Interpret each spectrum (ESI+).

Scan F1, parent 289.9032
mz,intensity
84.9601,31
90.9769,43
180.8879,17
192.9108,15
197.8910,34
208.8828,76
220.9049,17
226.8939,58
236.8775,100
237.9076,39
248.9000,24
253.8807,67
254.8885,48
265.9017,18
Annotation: Likely inorganic or metal-containing ion. Confidence 0.80. RT = 0.4 min

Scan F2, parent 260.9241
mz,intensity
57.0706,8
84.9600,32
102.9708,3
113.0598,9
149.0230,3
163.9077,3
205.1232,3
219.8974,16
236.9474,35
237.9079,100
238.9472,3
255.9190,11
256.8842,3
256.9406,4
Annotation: Likely inorganic or metal-containing ion. Confidence 0.80. RT = 1.3 min

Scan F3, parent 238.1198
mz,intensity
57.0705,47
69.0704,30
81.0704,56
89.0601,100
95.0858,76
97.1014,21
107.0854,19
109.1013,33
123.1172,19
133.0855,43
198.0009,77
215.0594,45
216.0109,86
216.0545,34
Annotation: Neutral losses: C2H8NO4P to 97.1014. Fragments with one fitting formula: 123.1172 C9H15+, 109.1013 C8H13+, 107.0854 C8H11+, 97.1014 C7H13+, 95.0858 C7H11+, 89.0601 C4H9O2+, 81.0704 C6H9+, 69.0704 C5H9+, 57.0705 C4H9+. Often a marker: 89.0601 (polyethylene glycol unit); isomers are possible. RT = 4.1 min

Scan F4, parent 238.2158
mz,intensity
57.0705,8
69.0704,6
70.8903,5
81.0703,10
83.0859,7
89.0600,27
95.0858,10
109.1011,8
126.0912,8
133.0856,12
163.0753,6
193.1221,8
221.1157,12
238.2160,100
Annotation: Ion formula probably C15H28NO+. Another ion of the same compound would help confirm this. RT = 5.7 min

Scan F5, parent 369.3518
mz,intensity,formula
57.0706,21,C4H9+
67.0548,20,C5H7+
71.0861,37,C5H11+
81.0704,43,C6H9+
90.9770,60,
95.0858,44,C7H11+
109.1012,35,C8H13+
121.0653,16,
124.0867,100,
147.1166,39,C11H15+
161.1323,54,C12H17+
165.0904,17,
324.3261,48,
369.3479,76,C27H45+ precursor
Annotation: Ion formula probably C27H45+. Confidence 0.83. RT = 7.2 min

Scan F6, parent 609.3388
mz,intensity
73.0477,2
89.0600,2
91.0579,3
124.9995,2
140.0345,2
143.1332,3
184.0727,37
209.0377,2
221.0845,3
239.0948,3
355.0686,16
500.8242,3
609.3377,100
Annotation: Fragments with one fitting formula: 140.0345 C6H6NO3+, 89.0600 C4H9O2+. RT = 7.4 min

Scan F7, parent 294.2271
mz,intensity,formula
57.0706,36,C4H9+
59.0498,100,C3H7O+
80.9481,13,
81.0706,10,C6H9+
87.0444,11,C4H7O2+
90.9770,77,
95.0859,14,C7H11+
101.0598,35,C5H9O2+
109.1014,13,C8H13+
115.9642,38,
158.9637,12,
229.9579,16,
248.1619,15,
252.9736,22,
Annotation: Ion formula probably C14H32NO5+. Confidence 0.82. RT = 8.2 min

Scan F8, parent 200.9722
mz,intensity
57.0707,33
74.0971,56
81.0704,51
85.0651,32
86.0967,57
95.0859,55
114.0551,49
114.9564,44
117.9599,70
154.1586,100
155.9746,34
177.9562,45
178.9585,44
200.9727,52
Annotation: Unassigned. RT = 8.8 min

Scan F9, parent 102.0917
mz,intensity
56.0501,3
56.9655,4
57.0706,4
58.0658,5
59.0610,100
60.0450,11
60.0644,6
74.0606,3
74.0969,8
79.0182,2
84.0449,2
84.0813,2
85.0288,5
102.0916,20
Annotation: Ion formula C5H12NO+; adduct and structure open. Some main peaks are unassigned, so the spectrum may be mixed. RT = 8.9 min

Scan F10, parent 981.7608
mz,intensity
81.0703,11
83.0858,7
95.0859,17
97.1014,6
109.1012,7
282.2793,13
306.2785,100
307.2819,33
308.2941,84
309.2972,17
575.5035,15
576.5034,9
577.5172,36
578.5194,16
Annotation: Fragments with one fitting formula: 109.1012 C8H13+, 97.1014 C7H13+, 95.0859 C7H11+, 83.0858 C6H11+, 81.0703 C6H9+. RT = 9.5 min

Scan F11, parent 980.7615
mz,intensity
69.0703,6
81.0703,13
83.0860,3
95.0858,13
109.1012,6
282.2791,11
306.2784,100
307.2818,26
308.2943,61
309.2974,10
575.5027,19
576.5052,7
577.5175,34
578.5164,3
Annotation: Fragments with one fitting formula: 109.1012 C8H13+, 95.0858 C7H11+, 81.0703 C6H9+, 69.0703 C5H9+. RT = 9.8 min

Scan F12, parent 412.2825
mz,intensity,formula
143.0855,8,C11H11+
170.1173,15,C9H16NO2+
182.1174,69,C10H16NO2+
196.0964,9,C10H14NO3+
196.1331,7,C11H18NO2+
213.1632,14,C16H21+
214.1071,100,
217.1951,8,C16H25+
224.1638,6,C13H22NO2+
225.1636,7,C17H21+
231.1742,9,C16H23O+
384.2887,8,C25H38NO2+ loss of CO
394.2740,29,C26H36NO2+ loss of H2O
412.2837,52,C26H38NO3+ precursor
Annotation: Ion formula C26H38NO3+; adduct and structure open. Confidence 0.99. RT = 10.1 min

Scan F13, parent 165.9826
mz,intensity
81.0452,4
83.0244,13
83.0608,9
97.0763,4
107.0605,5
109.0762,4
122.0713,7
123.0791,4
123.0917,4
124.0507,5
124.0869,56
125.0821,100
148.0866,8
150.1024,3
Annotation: No confident match or formula. RT = 10.8 min

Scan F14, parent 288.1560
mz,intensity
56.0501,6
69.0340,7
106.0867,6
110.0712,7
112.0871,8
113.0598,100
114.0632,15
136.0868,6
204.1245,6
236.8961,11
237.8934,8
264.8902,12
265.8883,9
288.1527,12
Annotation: Fragments with one fitting formula: 136.0868 C7H10N3+, 112.0871 C5H10N3+, 110.0712 C5H8N3+, 106.0867 C4H12NO2+, 69.0340 C4H5O+, 56.0501 C3H6N+. RT = 10.9 min

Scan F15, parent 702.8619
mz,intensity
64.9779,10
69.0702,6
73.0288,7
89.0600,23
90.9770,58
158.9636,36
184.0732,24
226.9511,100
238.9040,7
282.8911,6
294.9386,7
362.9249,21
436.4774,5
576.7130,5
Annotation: Fragments with one fitting formula: 89.0600 C4H9O2+, 73.0288 C3H5O2+, 69.0702 C5H9+. Often a marker: 89.0600 (polyethylene glycol unit); isomers are possible. RT = 12.1 min

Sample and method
Instrument: Q Exactive
Method: C18 positive ESI Q Exactive Plus
Run type: standard
Dataset: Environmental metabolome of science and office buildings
